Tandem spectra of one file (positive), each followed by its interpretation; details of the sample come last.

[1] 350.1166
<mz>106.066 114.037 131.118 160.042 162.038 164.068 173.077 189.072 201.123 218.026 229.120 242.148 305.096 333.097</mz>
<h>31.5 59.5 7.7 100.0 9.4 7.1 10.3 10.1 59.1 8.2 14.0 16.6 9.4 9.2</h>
<label>"" "C5H8NS+" "C6H15N2O+" "C6H10NO2S+ (loss of C10H10N2O2)" "" "" "" "C12H13S+ (loss of C4H7N3O4)" "" "C11H8NO2S+ (loss of C5H12N2O2)" "C13H15N3O+•" "" "C15H17N2O3S+ (loss of CH3NO)" ""</label>
Interpretation: Likely Ampicillin, CC1(C)SC2C(NC(=O)C(N)c3ccccc3)C(=O)N2C1C(=O)O or a close isomer (C16H19N3O4S, [M+H]+). Confidence 0.75. Elutes at 262 s.
Possible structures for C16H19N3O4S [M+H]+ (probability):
  0.47 Ampicillin, CC1(C)SC2C(NC(=O)C(N)c3ccccc3)C(=O)N2C1C(=O)O
  0.09 CC1(C)SC(=O)C(NC(=O)C(N)c2ccccc2)=CNC1C(=O)O
  0.06 CC1(C)SC2C(C(=O)O)N=C(C(N)c3ccccc3)N2C1C(=O)O
  0.03 CC1(C(=O)O)CSC2C(NC(=O)C(N)c3ccccc3)C(=O)N2C1
  0.35 something else

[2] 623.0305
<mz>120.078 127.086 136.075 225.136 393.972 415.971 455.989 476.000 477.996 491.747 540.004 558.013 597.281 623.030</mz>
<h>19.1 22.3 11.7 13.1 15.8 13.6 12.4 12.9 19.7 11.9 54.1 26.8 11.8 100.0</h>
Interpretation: Low-mass fragments fit 127.086 C6H11N2O+. Elutes at 299 s.

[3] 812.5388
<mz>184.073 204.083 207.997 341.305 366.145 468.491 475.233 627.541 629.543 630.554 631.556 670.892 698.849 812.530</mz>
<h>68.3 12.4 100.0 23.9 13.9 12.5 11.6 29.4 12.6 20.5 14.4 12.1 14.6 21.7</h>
<label>"" "" "" "C21H41O3+" "C18H25NO5P+" "" "C22H38NO8P+•" "" "" "C41H74O4+•" "" "" "" ""</label>
Interpretation: A weak lead: PS 38:4, C44H78NO10P, [M+H]+. This scan alone may not settle the call. Confidence 0.51. Elutes at 339 s.

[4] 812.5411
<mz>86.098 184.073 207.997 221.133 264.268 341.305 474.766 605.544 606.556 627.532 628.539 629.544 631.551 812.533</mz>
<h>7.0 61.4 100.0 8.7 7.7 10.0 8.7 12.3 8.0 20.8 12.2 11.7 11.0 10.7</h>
<label>"" "" "" "C17H17+" "C18H34N+" "C21H41O3+" "" "" "" "C41H71O4+ (loss of C3H8NO6P)" "C37H75NO4P+ (loss of C7H4O6)" "" "C37H75O7+ (loss of C7H4NO3P)" "C44H79NO10P+ precursor"</label>
Interpretation: A weak lead: PS 38:4, C44H78NO10P, [M+H]+. Confidence 0.58. Elutes at 346 s.

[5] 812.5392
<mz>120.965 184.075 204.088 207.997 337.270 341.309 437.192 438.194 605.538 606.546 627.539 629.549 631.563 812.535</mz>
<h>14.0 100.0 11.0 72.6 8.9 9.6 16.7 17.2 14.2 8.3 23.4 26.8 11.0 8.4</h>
<label>"" "" "" "" "" "" "C19H34O9P+" "C26H31O4P+•" "" "C38H72NO4+" "" "C41H73O4+ (loss of C3H6NO6P)" "C41H75O4+ (loss of C3H4NO6P)" ""</label>
Interpretation: A weak lead: PS 38:4, C44H78NO10P, [M+H]+. This scan alone may not settle the call. Confidence 0.68. Elutes at 367 s.

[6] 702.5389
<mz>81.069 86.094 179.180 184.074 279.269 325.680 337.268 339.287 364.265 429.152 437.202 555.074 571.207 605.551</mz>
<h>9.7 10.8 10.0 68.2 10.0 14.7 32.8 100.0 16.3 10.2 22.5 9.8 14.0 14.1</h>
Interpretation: Tentative composition C39H77NO7P+. This scan alone may not settle the call. Elutes at 368 s.

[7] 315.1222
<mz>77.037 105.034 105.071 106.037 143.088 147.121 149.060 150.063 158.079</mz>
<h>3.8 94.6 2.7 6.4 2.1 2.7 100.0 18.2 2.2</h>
<label>"" "C7H5O+" "" "" "" "" "C9H9O2+ (loss of C9H10O3)" "" ""</label>
Interpretation: [M+H]+ of C18H18O5; best candidate, uncertain: Diethylene glycol dibenzoate, O=C(OCCOCCOC(=O)c1ccccc1)c1ccccc1. Likely class: Benzene and substituted derivatives. This scan alone may not settle the call. Confidence 0.68. Elutes at 376 s.
Possible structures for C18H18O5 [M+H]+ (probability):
  0.68 Diethylene glycol dibenzoate, O=C(OCCOCCOC(=O)c1ccccc1)c1ccccc1
  0.32 something else

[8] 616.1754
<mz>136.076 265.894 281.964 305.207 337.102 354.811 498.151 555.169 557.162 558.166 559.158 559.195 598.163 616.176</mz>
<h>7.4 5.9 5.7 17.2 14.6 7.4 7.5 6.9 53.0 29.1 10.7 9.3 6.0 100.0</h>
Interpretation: Ranked ion formulas (unconfirmed): C26H32F2N3O10S+ 0.22; C26H29F3N3O11+ 0.18. Precursor loses H2O to 598.163. Elutes at 379 s.

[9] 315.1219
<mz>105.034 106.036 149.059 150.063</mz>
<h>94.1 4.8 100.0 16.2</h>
<label>"C7H5O+ benzoyl" "" "C9H9O2+ (piece *CCOC(=O)c1ccccc1)" ""</label>
Interpretation: [M+H]+ of C18H18O5, probably Diethylene glycol dibenzoate, O=C(OCCOCCOC(=O)c1ccccc1)c1ccccc1. Confidence 0.83. Elutes at 383 s.
Possible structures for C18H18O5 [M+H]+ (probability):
  0.83 Diethylene glycol dibenzoate, O=C(OCCOCCOC(=O)c1ccccc1)c1ccccc1
  0.17 something else

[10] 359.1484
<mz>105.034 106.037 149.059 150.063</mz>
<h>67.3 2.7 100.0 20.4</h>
<label>"C7H5O+ benzoyl" "" "C9H9O2+ (piece *CCOC(=O)c1ccccc1)" ""</label>
Interpretation: [M+H]+ of C20H22O6, probably Triethylene glycol dibenzoate, O=C(OCCOCCOCCOC(=O)c1ccccc1)c1ccccc1. Confidence 0.89. Elutes at 383 s.
Possible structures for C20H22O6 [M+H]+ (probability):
  0.89 Triethylene glycol dibenzoate, O=C(OCCOCCOCCOC(=O)c1ccccc1)c1ccccc1
  0.11 something else

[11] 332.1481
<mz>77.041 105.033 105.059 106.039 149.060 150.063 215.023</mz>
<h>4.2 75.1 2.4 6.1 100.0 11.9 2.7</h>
<label>"" "C7H5O+ benzoyl" "" "" "C9H9O2+ (piece *CCOC(=O)c1ccccc1)" "" ""</label>
Interpretation: Diethylene glycol dibenzoate, O=C(OCCOCCOC(=O)c1ccccc1)c1ccccc1; C18H18O5, [M+NH4]+. No standard was run. Likely class: Benzene and substituted derivatives. This scan alone may not settle the call. Confidence 0.91. Elutes at 383 s.
Possible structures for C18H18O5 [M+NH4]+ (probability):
  0.91 Diethylene glycol dibenzoate, O=C(OCCOCCOC(=O)c1ccccc1)c1ccccc1
  0.09 something else

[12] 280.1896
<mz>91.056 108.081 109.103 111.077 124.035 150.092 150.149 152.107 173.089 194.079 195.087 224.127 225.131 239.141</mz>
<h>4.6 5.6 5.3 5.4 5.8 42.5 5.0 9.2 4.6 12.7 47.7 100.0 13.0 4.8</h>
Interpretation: The ion is C16H26NO3+. This scan alone may not settle the call. Elutes at 399 s.

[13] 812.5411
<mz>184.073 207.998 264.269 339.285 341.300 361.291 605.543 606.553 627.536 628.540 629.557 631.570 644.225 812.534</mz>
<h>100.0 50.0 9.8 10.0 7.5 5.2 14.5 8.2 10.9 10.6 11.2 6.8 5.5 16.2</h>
<label>"" "" "C18H34N+" "" "" "" "" "" "C41H71O4+ (loss of C3H8NO6P)" "C37H75NO4P+ (loss of C7H4O6)" "" "" "" "C44H79NO10P+ precursor"</label>
Interpretation: Probably PS 38:4, C44H78NO10P, as [M+H]+. Confidence 0.75. Elutes at 400 s.

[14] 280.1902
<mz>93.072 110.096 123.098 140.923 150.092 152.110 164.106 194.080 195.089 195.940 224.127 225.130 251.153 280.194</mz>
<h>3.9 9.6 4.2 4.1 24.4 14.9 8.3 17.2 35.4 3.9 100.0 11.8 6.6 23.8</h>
<label>"" "C7H12N+ (loss of C9H14O3)" "" "" "C9H12NO+ (loss of C7H14O2)" "" "C10H14NO+ (loss of C6H12O2)" "C10H12NO3+ (loss of C6H14)" "C10H13NO3+•" "" "C12H18NO3+ (loss of C4H8)" "" "" ""</label>
Interpretation: C16H26NO3+; most likely C16H25NO3 as [M+H]+. No structure assigned. This scan alone may not settle the call. Confidence 0.75. Elutes at 401 s.

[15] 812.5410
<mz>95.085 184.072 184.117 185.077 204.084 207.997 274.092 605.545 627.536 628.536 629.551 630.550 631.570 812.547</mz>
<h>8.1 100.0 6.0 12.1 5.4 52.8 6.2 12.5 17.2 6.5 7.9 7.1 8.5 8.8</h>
<label>"C7H11+" "" "" "" "" "" "C11H16NO7+" "" "C41H71O4+ (loss of C3H8NO6P)" "" "C41H73O4+ (loss of C3H6NO6P)" "" "" "C44H79NO10P+ precursor"</label>
Interpretation: Tentative composition C44H79NO10P+. Likely class: Glycerophospholipids. Confidence 0.82. Elutes at 404 s.

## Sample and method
Organism: Homo sapiens
Mass spectrometer: maXis
Clinical group: cystic fibrosis
Extract: ethyl acetate and methanol
Material: sputum
Method: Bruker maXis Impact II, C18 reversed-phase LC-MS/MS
Study: Longitudinal CF Sputum Samples
Tags: Cystic Fibrosis
Repository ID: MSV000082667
